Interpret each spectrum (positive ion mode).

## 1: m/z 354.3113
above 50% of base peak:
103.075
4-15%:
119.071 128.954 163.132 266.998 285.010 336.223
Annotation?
Reads as siloxane background ion. A better scan would help confirm this. Retention time: 10.0 min.

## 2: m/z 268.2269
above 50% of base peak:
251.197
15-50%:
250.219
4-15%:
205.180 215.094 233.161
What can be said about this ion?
The ion is C16H30NO2+. A better scan would help confirm this. Retention time: 10.1 min.

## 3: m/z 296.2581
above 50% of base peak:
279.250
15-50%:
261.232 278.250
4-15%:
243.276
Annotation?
Best ion formula, uncertain: C18H34NO2+. This ion alone may not settle the call. Much of the strong signal is not assigned to this ion. Retention time: 10.0 min.

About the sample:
Organism or sample type: Homo sapiens
Instrument: LTQ Orbitrap Velos
Material: Calu-3 2B4 cells
Method: lipidomics, positive mode
Treatment: MERS-CoV delta16 mutant infection
Time: 18 hours
Dataset: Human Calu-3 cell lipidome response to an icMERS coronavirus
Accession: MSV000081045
